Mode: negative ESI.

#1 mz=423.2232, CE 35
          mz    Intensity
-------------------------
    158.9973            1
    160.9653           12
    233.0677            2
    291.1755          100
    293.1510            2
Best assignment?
Tentative composition C19H35O10-. Much of the strong signal is not assigned to this ion. RT = 3198 s

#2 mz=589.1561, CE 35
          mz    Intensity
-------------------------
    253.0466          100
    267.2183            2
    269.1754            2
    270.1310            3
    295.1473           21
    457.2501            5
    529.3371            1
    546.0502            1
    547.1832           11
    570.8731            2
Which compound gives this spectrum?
Tentative composition C28H29O14-. Another ion of the same compound would help confirm this. Much of the strong signal is not assigned to this ion. RT = 3199 s

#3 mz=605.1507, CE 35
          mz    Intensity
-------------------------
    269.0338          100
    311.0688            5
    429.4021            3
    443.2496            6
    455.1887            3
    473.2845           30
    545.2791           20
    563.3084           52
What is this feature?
Tentative composition C28H29O15-. This scan alone may not settle the call. Much of the strong signal is not assigned to this ion. RT = 3229 s

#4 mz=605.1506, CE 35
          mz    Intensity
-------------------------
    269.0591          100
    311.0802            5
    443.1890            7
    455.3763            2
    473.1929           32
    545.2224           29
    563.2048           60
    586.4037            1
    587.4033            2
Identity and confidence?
Tentative composition C28H29O15-. This scan alone may not settle the call. Much of the strong signal is not assigned to this ion. RT = 3262 s

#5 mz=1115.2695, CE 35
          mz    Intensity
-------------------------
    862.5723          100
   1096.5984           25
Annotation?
Tentative composition C54H51O26-. This scan alone may not settle the call. Much of the strong signal is not assigned to this ion. RT = 3360 s

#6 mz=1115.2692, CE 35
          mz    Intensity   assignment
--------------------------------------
    501.1597          100 C22H29O13-
   1083.7461           43
Annotation?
Tentative composition C54H51O26-. This scan alone may not settle the call. Estimated probability 0.71. RT = 3362 s

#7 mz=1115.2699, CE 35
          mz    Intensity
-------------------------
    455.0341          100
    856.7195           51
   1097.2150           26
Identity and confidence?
Tentative composition C54H51O26-. This scan alone may not settle the call. Estimated probability 0.71. RT = 3363 s

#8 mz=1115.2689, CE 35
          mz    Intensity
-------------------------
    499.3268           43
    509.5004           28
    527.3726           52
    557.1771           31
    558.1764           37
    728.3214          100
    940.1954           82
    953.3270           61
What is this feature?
Tentative composition C54H51O26-. This scan alone may not settle the call. RT = 3367 s

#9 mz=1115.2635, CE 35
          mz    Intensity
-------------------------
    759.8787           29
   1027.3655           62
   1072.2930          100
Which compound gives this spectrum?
Tentative composition C54H51O26-. This scan alone may not settle the call. Much of the strong signal is not assigned to this ion. RT = 3397 s

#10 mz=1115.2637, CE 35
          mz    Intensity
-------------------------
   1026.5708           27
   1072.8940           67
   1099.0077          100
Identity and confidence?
Tentative composition C54H51O26-. This scan alone may not settle the call. Much of the strong signal is not assigned to this ion. RT = 3399 s

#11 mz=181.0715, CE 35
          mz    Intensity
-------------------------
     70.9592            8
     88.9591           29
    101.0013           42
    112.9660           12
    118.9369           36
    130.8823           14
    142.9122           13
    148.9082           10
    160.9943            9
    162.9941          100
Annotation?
Tentative composition C6H13O6-. Much of the strong signal is not assigned to this ion. RT = 3505 s

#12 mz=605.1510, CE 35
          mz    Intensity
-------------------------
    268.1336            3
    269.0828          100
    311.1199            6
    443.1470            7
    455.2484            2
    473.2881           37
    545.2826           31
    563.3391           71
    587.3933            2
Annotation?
Ion formula C28H29O15-; adduct and structure open. This scan alone may not settle the call. Much of the strong signal is not assigned to this ion. RT = 3560 s

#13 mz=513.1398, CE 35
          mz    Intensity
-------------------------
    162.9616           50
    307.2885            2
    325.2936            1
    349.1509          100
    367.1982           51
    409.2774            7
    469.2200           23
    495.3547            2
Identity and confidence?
Formula candidates: C18H31N2O11P2-, score 0.15. RT = 3564 s

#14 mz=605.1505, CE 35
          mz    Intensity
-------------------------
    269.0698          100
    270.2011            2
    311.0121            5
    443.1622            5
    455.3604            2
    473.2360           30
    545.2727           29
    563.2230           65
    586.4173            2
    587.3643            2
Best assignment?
Tentative composition C28H29O15-. Much of the strong signal is not assigned to this ion. RT = 3602 s

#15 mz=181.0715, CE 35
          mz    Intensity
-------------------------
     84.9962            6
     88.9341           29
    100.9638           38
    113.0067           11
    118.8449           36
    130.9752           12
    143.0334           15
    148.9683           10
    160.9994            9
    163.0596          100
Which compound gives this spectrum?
Tentative composition C6H13O6-. Much of the strong signal is not assigned to this ion. RT = 3640 s

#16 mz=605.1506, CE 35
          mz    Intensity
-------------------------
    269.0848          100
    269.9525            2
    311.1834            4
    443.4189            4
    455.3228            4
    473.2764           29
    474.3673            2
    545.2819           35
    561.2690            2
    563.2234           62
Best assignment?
Tentative composition C28H29O15-. This scan alone may not settle the call. Much of the strong signal is not assigned to this ion. RT = 3645 s

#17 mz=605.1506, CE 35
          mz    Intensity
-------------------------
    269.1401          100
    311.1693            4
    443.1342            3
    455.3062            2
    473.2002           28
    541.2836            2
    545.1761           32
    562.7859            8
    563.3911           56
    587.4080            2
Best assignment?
Ion formula C28H29O15-; adduct and structure open. This scan alone may not settle the call. Much of the strong signal is not assigned to this ion. RT = 3676 s

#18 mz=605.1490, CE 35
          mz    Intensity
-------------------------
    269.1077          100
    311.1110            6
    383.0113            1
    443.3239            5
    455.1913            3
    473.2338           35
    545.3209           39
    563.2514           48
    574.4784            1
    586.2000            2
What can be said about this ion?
Tentative composition C28H29O15-. This scan alone may not settle the call. Much of the strong signal is not assigned to this ion. RT = 3711 s

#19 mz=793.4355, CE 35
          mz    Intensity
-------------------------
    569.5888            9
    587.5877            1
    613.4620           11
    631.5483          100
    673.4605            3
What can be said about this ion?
Ion formula C42H65O14-; adduct and structure open. This scan alone may not settle the call. Much of the strong signal is not assigned to this ion. RT = 3715 s

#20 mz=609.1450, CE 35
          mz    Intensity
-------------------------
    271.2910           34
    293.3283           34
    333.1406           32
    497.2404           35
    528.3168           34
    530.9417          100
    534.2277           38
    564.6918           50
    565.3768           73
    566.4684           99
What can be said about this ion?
Tentative composition C27H29O16-. Another ion of the same compound would help confirm this. Much of the strong signal is not assigned to this ion. RT = 3731 s

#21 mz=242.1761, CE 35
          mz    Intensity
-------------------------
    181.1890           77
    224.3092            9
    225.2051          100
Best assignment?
Tentative composition C13H24NO3-. Much of the strong signal is not assigned to this ion. RT = 3740 s

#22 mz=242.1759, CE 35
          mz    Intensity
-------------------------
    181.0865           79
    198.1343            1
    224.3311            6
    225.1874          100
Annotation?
Tentative composition C13H24NO3-. This scan alone may not settle the call. Much of the strong signal is not assigned to this ion. RT = 3743 s

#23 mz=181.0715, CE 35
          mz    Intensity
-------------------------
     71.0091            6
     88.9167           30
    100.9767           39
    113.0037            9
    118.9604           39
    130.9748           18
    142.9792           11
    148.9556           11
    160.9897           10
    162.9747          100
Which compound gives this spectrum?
Tentative composition C6H13O6-. Much of the strong signal is not assigned to this ion. The spectrum may be mixed. RT = 3775 s

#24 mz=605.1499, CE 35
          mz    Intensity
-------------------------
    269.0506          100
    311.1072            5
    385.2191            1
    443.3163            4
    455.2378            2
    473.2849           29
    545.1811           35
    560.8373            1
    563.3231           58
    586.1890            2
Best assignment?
Tentative composition C28H29O15-. This scan alone may not settle the call. Much of the strong signal is not assigned to this ion. RT = 3809 s

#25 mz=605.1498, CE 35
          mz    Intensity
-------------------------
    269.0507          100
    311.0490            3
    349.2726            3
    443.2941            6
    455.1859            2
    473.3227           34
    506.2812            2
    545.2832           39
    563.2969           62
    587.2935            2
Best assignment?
Tentative composition C28H29O15-. This scan alone may not settle the call. Much of the strong signal is not assigned to this ion. RT = 3844 s

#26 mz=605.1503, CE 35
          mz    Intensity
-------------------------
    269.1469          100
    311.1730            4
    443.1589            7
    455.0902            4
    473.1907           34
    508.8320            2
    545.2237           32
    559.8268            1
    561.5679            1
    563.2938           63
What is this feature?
Tentative composition C28H29O15-. This scan alone may not settle the call. Much of the strong signal is not assigned to this ion. RT = 3876 s

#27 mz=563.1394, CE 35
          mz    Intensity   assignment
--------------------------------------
    269.0655          100  C12H13O7-
    311.1442            5   C23H19O-
    339.3317            2
    371.1569            1
    413.1601            2
    431.1887           23
    443.2980            6
    471.1653            1
    502.6708            1
    519.5016            1
Which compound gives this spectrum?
Tentative composition C26H27O14-. This scan alone may not settle the call. Estimated probability 0.90. The spectrum may be mixed. RT = 3886 s.
Candidates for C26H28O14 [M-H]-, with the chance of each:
  Apiin, O=c1cc(-c2ccc(O)cc2)oc2cc(OC3OC(CO)C(O)C(O)C3OC3OCC(O)(CO)C3O)cc(O)c12 16%
  Schaftoside, O=c1cc(-c2ccc(O)cc2)oc2c(C3OCC(O)C(O)C3O)c(O)c(C3OC(CO)C(O)C(O)C3O)c(O)c12 4%
  none of these 80%

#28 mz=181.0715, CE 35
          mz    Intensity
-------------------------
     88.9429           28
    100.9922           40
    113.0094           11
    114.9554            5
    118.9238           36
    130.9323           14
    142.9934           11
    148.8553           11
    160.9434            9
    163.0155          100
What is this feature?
Tentative composition C6H13O6-. Much of the strong signal is not assigned to this ion. RT = 3906 s

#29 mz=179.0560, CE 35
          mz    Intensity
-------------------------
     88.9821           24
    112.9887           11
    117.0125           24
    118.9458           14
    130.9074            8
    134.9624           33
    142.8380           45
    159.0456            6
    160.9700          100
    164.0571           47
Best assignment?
Tentative composition C6H11O6-. This scan alone may not settle the call. Much of the strong signal is not assigned to this ion. RT = 3958 s

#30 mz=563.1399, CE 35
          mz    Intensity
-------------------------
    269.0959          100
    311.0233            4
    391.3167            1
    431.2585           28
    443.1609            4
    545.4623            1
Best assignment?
Ion formula C26H27O14-; adduct and structure open. This scan alone may not settle the call. The spectrum may be mixed. RT = 3994 s

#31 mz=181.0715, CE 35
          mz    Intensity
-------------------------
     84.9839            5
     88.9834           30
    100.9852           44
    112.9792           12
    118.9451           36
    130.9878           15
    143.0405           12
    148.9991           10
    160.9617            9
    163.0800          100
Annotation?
Tentative composition C6H13O6-. Much of the strong signal is not assigned to this ion. RT = 4042 s

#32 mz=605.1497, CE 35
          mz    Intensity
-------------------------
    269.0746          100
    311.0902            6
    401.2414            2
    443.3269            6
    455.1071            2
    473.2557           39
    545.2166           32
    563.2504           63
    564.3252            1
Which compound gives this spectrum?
Ion formula C28H29O15-; adduct and structure open. This scan alone may not settle the call. Much of the strong signal is not assigned to this ion. RT = 4055 s

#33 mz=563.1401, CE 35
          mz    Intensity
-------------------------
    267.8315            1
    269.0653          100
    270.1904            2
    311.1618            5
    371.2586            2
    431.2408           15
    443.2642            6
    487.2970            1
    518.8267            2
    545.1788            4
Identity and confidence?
Tentative composition C26H27O14-. This scan alone may not settle the call. The spectrum may be mixed. RT = 4082 s

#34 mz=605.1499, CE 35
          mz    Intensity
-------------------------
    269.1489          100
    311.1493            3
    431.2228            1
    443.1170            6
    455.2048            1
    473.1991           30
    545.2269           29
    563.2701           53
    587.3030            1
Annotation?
Tentative composition C28H29O15-. This scan alone may not settle the call. Much of the strong signal is not assigned to this ion. RT = 4091 s

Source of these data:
Listed for the study as a whole: Petroselinum crispum, blank sample
Instrument: LTQ-FT (Thermo Fisher Scientific)
Sample: cultivar: Paramount; treatment: cultivation shelf grown; organism: Petroselinum crispum; tissue: shoot
Project: LC-MS analysis of parsley
Accession: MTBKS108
